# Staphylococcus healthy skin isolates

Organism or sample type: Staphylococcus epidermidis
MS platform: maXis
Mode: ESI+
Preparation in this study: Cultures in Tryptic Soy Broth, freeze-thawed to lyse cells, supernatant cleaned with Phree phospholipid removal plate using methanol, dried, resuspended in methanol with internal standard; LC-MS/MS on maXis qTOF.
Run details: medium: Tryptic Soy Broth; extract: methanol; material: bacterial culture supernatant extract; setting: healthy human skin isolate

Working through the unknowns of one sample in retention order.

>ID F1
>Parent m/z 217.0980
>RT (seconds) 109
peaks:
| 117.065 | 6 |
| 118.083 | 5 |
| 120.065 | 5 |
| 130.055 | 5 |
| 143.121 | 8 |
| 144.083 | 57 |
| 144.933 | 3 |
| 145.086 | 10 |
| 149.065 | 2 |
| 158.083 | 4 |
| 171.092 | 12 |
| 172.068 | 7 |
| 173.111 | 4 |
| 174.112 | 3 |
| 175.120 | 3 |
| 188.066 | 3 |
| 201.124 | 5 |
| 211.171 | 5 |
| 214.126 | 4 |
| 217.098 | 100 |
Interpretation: Ion formula probably C12H13N2O2+.

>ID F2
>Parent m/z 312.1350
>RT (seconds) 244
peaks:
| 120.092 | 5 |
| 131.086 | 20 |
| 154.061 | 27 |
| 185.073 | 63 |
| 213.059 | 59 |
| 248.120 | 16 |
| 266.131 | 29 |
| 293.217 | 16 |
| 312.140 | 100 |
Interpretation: Precursor loses CH2O2 to 266.131, CH2O2 + H2O to 248.120. Candidate ion formulas, none certain: C14H22N3O3S+ (score 0.38, explains 90%). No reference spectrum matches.

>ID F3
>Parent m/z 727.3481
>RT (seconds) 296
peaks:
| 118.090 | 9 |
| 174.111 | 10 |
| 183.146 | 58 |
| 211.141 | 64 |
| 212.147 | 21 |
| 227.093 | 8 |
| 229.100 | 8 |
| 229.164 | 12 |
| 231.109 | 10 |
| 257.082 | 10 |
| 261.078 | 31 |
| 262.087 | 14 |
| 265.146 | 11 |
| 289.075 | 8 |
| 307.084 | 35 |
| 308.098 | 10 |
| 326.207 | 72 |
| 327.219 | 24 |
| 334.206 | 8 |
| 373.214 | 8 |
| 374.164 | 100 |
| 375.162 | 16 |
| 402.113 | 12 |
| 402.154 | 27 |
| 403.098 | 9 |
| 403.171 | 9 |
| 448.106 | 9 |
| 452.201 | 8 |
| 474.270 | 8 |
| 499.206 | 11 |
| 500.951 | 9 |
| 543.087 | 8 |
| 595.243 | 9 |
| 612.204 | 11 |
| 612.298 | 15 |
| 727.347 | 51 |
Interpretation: No confident formula. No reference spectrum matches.

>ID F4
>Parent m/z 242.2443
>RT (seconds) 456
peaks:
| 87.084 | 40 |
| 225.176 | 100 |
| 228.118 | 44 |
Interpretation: Ion formula probably C15H32NO+. A better scan would help confirm this.
